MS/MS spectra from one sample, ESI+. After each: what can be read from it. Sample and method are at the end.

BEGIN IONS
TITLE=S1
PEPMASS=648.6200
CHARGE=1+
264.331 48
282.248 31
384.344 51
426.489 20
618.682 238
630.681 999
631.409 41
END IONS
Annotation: Reads as inorganic or metal-containing ion. A better scan would help confirm this. Estimated probability 0.78. tR 64.8 min.

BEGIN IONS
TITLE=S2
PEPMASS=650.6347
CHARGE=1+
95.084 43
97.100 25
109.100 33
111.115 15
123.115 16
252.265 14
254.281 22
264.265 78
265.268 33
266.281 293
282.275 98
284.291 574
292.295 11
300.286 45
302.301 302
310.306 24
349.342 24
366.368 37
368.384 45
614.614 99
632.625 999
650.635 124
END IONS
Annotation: Ion formula probably C42H82NO3+. What was isolated is the M+2 isotope of that ion. tR 64.9 min.

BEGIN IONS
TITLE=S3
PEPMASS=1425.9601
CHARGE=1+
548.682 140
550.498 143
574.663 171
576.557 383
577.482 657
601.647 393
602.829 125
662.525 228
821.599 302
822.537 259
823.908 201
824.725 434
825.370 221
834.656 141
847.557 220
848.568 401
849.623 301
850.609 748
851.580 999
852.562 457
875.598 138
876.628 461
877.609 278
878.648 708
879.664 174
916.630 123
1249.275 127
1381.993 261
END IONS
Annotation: Ion formula probably C77H142NaO17P2+. What was isolated is the M+2 isotope of that ion. tR 64.9 min.

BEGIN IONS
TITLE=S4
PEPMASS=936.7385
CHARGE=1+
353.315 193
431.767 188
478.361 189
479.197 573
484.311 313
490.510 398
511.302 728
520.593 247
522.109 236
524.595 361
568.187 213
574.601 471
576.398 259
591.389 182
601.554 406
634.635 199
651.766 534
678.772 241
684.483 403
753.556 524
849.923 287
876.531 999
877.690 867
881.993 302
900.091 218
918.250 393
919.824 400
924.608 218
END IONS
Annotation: Ion formula probably C55H103NO8P+. A better scan would help confirm this. tR 65.0 min.

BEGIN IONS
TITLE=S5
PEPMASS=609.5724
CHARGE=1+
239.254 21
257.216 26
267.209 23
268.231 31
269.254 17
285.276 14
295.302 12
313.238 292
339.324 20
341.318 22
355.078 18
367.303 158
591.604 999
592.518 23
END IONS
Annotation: Ion formula probably C39H75O4+. What was isolated is the M+2 isotope of that ion. tR 65.3 min.

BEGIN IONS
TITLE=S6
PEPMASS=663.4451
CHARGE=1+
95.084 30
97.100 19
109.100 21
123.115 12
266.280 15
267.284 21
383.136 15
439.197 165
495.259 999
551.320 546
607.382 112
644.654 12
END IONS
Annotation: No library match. Ranked ion formulas (unconfirmed): C38H63O9+ (70% of fragment height). Losses from the precursor: C4H8 to 607.382. tR 65.8 min.

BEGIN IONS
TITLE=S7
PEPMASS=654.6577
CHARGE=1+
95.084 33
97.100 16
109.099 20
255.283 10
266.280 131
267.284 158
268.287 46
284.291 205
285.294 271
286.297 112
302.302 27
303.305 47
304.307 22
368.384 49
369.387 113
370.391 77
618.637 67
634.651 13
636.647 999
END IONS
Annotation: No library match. Ranked ion formulas (unconfirmed): C45H84NO+ (22% of fragment height). Losses from the precursor: H2O to 636.647. tR 66.1 min.

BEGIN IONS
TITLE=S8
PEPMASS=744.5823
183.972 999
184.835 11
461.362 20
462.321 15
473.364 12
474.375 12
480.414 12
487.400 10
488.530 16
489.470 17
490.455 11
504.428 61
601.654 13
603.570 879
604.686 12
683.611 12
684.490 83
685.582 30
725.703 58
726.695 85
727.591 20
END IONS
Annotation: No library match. Ranked ion formulas (unconfirmed): C42H84NO5P2+ (68% of fragment height). tR 67.2 min.

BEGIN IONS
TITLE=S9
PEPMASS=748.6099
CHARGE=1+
183.964 999
184.975 102
186.139 20
364.387 25
385.294 13
465.425 31
466.489 11
529.455 31
547.619 12
563.617 10
575.591 39
576.607 21
603.534 167 C39H71O4+ (loss of C6H11NO3)
604.566 55 C39H74NO3+ (loss of C6H8O4)
729.760 46
730.597 27
END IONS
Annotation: Ion formula probably C45H82NO7+. Estimated probability 0.74. tR 67.6 min.

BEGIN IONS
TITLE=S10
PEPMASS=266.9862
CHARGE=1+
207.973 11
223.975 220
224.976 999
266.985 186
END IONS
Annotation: Reads as inorganic or metal-containing ion. Estimated probability 0.80. tR 67.8 min.

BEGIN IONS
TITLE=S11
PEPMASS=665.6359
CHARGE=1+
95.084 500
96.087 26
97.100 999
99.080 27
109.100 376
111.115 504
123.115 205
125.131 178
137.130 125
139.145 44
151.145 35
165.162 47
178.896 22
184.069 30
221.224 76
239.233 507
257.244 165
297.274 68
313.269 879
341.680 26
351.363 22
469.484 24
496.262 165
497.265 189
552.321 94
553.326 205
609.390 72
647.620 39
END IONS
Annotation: Reads as inorganic or metal-containing ion. A better scan would help confirm this. Estimated probability 0.72. tR 68.0 min.

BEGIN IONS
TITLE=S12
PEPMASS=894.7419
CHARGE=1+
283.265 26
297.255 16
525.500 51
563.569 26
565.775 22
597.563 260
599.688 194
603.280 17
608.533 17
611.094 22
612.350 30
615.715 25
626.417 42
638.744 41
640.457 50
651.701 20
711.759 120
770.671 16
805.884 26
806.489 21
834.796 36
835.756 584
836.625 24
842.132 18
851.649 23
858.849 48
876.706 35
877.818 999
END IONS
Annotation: Ion formula probably C57H98NO6+. What was isolated is the M+2 isotope of that ion. tR 68.5 min.

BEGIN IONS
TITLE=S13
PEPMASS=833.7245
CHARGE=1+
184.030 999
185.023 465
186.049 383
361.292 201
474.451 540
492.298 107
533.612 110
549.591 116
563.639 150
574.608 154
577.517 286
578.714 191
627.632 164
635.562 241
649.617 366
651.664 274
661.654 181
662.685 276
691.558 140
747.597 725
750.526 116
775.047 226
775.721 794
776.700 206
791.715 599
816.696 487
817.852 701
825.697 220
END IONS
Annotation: Ion formula probably C46H98N4O6P+. Another ion of the same compound would help confirm this. tR 68.6 min.

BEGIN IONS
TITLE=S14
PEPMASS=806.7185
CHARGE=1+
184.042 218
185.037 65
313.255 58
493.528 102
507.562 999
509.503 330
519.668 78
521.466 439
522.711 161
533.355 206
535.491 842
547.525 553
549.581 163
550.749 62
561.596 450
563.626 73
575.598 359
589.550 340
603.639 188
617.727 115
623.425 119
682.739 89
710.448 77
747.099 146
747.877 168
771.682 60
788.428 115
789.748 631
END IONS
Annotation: Ion formula probably C50H96NO6+. A better scan would help confirm this. tR 69.0 min.

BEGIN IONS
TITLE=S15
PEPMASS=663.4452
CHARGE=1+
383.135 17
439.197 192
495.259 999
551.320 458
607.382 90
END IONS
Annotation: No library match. Ranked ion formulas (unconfirmed): C38H63O9+ (100% of fragment height). The first would be C38H62O9 as [M+H]+. If C38H63O9+: fragment formulas: 607.382 C34H55O9+, 551.320 C30H47O9+, 495.259 C26H39O9+, 439.197 C22H31O9+. tR 69.0 min.

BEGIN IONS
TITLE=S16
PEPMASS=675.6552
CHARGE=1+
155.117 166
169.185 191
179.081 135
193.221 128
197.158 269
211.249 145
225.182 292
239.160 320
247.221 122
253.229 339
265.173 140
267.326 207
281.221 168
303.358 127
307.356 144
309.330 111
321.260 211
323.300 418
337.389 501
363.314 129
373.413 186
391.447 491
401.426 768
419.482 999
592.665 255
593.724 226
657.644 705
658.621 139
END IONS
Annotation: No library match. No confident formula. Losses from the precursor: H2O to 657.644. tR 69.4 min.

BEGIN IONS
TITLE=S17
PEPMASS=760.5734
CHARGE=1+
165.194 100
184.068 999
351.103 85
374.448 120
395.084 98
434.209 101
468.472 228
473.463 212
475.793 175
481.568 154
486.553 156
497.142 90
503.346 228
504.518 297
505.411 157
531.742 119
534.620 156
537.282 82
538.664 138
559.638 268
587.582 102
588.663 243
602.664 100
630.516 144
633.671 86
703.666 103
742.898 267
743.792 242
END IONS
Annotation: Ion formula probably C45H78NO8+. tR 69.7 min.

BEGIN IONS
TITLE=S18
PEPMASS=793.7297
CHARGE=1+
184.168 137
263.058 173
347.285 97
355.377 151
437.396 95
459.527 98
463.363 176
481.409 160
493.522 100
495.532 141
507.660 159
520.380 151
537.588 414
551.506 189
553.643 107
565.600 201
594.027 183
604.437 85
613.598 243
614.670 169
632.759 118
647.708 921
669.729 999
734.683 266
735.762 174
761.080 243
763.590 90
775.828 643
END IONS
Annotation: Ion formula probably C50H97O6+. tR 70.1 min.

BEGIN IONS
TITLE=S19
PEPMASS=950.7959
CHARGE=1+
265.297 12
293.275 31
294.218 20
311.212 41
312.308 42
313.266 12
339.260 33
340.354 45
341.336 14
601.703 49
602.594 85
603.593 384
604.600 999 C40H78NO2+
605.575 808
606.582 14
625.596 18
627.552 37
628.545 21
629.600 36
649.637 61
650.554 249
651.567 335 C37H80O6P+
652.500 13
653.643 33
915.864 56
932.829 113
933.811 848
934.839 15
END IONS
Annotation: Ion formula probably C57H109NO7P+. A better scan would help confirm this. Estimated probability 0.72. tR 70.1 min.

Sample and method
Source: Homo sapiens
Instrument: LTQ Orbitrap Velos
Preparation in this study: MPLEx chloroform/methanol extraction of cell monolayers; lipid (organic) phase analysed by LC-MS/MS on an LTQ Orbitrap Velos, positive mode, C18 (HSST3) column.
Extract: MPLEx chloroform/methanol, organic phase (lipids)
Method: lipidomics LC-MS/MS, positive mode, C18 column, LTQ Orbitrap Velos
Time: 24 h
Strain: Calu-3
Treatment: pandemic H1N1 influenza virus (Cal04)
Material: cultured lung cells, lipid extract
Project: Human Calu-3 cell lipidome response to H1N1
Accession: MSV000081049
